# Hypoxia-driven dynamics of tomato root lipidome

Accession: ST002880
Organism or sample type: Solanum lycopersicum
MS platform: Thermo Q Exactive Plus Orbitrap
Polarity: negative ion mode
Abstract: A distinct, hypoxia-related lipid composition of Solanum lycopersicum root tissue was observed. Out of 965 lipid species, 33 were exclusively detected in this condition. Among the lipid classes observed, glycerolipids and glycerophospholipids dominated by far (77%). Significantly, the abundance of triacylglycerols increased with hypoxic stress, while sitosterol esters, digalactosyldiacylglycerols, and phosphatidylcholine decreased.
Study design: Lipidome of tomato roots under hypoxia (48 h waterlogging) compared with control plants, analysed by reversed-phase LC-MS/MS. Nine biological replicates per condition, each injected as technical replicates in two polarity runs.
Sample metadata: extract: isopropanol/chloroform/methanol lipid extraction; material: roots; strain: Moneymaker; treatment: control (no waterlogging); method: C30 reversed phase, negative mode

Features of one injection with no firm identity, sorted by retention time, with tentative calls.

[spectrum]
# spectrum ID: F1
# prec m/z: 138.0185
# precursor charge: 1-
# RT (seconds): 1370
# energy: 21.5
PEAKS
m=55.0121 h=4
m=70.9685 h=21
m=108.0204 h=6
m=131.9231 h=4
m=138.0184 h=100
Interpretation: Reads as inorganic or metal-containing ion. (p = 0.65)

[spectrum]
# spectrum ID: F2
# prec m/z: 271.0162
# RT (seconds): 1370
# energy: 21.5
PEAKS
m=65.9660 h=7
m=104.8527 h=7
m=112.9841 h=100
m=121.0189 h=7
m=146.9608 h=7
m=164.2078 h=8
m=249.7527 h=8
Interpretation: Reads as inorganic or metal-containing ion. (p = 0.65)

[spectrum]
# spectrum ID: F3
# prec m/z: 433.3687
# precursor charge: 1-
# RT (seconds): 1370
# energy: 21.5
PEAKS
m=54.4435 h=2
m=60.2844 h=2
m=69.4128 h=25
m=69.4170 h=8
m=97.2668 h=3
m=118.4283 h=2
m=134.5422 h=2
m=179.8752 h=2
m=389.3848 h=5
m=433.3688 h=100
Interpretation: The ion is C28H49O3-. This scan alone may not settle the call.

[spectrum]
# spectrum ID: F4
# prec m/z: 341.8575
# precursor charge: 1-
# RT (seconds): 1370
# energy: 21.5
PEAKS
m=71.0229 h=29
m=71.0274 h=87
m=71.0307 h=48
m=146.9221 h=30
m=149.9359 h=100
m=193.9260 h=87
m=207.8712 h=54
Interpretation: Reads as inorganic or metal-containing ion. (p = 0.80)

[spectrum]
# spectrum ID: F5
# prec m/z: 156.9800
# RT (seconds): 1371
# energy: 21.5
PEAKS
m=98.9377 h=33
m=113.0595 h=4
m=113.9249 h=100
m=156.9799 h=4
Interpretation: Reads as inorganic or metal-containing ion. (p = 0.80)

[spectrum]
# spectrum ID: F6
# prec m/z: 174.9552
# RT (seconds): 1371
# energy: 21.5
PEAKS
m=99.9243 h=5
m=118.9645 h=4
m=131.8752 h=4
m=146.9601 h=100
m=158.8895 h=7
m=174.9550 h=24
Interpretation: Reads as inorganic or metal-containing ion. This scan alone may not settle the call. (p = 0.78)

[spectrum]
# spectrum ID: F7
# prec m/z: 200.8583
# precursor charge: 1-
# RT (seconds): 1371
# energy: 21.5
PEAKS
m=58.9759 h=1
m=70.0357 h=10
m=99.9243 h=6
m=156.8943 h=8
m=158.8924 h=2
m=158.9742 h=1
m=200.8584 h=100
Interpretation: Reads as inorganic or metal-containing ion. This scan alone may not settle the call. (p = 0.78)

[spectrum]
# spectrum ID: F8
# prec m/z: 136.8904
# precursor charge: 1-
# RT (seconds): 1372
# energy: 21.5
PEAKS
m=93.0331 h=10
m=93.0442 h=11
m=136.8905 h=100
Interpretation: Reads as inorganic or metal-containing ion. This scan alone may not settle the call. (p = 0.78) The spectrum may be mixed.

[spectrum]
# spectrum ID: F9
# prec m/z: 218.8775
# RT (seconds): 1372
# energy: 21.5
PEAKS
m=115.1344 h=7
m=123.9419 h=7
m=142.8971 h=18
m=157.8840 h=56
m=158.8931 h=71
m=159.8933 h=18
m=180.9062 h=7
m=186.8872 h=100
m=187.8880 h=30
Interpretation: Reads as inorganic or metal-containing ion. (p = 0.80)

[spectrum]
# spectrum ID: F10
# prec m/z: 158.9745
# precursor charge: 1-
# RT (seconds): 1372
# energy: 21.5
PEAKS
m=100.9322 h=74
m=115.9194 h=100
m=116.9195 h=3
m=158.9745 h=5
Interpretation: Reads as inorganic or metal-containing ion. (p = 0.80)

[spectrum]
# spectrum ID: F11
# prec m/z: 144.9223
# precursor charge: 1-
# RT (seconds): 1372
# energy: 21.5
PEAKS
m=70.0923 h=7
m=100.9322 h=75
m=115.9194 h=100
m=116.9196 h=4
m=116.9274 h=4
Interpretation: Reads as inorganic or metal-containing ion. (p = 0.80)

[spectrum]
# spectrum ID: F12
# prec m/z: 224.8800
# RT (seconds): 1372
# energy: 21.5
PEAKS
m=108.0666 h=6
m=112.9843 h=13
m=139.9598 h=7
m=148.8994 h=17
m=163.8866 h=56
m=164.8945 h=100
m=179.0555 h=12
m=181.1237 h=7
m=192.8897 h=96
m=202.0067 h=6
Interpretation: Reads as inorganic or metal-containing ion. (p = 0.80)

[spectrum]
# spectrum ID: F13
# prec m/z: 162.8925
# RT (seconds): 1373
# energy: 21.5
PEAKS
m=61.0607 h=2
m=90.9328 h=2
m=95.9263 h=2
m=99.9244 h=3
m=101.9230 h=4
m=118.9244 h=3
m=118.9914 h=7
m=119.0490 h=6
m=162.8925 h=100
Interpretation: Reads as inorganic or metal-containing ion. This scan alone may not settle the call. (p = 0.78)

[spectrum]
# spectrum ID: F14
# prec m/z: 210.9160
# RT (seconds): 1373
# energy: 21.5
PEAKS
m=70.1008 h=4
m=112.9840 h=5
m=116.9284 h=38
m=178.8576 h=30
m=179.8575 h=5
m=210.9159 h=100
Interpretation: Reads as inorganic or metal-containing ion. (p = 0.80)

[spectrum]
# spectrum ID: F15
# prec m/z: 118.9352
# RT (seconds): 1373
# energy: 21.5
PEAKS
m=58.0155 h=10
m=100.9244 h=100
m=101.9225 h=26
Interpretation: Reads as inorganic or metal-containing ion. This scan alone may not settle the call. (p = 0.78) The spectrum may be mixed.

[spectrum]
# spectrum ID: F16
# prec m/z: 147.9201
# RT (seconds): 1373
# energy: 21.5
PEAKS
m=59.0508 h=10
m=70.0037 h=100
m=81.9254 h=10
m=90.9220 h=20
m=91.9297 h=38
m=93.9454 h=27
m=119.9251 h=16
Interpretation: Reads as inorganic or metal-containing ion. (p = 0.80)

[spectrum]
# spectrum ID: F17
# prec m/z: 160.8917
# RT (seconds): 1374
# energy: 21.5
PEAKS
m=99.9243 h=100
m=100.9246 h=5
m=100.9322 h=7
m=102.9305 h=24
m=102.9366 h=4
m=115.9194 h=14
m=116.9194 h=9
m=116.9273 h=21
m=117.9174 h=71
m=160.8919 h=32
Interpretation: Reads as inorganic or metal-containing ion. (p = 0.80) The spectrum may be mixed.

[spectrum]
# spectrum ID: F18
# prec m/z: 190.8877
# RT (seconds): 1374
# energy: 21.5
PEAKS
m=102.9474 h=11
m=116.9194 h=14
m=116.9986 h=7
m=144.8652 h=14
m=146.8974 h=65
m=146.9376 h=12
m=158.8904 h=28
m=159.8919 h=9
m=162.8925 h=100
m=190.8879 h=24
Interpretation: Reads as inorganic or metal-containing ion. (p = 0.80) The spectrum may be mixed.

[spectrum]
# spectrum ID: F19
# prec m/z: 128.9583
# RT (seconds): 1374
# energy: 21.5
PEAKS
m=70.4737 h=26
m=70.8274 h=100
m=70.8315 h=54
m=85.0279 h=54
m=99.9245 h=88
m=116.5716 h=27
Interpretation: Reads as inorganic or metal-containing ion. This scan alone may not settle the call. (p = 0.78) The spectrum may be mixed.

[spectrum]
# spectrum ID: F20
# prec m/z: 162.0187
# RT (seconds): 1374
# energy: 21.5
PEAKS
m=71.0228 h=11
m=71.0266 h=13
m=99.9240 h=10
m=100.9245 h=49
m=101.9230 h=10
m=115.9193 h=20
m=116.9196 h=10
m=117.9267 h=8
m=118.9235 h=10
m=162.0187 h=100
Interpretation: Reads as inorganic or metal-containing ion. This scan alone may not settle the call. (p = 0.78) The spectrum may be mixed.

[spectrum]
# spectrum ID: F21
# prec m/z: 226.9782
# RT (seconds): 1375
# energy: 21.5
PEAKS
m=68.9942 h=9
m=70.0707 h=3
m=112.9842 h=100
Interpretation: Reads as inorganic or metal-containing ion. (p = 0.65)

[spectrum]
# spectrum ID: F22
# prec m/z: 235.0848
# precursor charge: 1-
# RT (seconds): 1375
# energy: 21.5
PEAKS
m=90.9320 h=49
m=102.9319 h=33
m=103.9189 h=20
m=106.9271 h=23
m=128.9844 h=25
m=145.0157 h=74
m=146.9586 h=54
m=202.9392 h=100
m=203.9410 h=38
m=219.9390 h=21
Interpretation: Reads as inorganic or metal-containing ion. This scan alone may not settle the call. (p = 0.78)

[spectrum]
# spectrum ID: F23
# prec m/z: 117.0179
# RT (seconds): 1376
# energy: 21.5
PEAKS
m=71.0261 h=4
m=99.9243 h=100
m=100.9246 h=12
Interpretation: Reads as inorganic or metal-containing ion. This scan alone may not settle the call. (p = 0.78) The spectrum may be mixed.

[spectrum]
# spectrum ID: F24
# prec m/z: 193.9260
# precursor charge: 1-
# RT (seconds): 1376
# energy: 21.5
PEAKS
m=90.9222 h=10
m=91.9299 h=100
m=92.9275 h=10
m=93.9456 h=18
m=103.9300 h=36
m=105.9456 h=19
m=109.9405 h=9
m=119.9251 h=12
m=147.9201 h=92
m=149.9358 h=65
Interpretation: Reads as inorganic or metal-containing ion. (p = 0.80)

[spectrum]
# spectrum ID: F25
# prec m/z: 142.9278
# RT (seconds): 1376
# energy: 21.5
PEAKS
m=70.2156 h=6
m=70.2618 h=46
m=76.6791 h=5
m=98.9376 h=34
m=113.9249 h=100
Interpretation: Reads as inorganic or metal-containing ion. This scan alone may not settle the call. (p = 0.78)

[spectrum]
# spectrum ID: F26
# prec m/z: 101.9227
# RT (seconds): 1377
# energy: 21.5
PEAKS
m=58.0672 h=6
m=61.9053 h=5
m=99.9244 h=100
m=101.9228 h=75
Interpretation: Reads as inorganic or metal-containing ion. This scan alone may not settle the call. (p = 0.78) The spectrum may be mixed.

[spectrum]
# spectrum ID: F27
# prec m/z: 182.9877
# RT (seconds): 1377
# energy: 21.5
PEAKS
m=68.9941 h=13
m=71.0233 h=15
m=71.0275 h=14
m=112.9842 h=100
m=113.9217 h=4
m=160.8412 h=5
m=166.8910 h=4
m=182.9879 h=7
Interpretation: Reads as inorganic or metal-containing ion. This scan alone may not settle the call. (p = 0.78)

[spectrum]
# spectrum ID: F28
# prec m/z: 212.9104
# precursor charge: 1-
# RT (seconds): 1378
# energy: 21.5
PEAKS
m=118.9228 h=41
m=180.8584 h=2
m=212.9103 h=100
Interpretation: Reads as inorganic or metal-containing ion. (p = 0.80)

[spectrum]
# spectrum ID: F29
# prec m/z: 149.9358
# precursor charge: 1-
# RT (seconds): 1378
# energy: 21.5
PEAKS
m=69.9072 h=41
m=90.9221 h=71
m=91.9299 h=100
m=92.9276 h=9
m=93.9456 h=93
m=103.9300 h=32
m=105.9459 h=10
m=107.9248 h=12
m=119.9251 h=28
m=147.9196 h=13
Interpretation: Reads as inorganic or metal-containing ion. (p = 0.80)

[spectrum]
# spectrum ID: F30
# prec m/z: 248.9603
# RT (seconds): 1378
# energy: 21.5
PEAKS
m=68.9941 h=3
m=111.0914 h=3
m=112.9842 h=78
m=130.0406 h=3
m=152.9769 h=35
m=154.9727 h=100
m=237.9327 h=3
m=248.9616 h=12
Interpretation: Reads as inorganic or metal-containing ion. (p = 0.80)
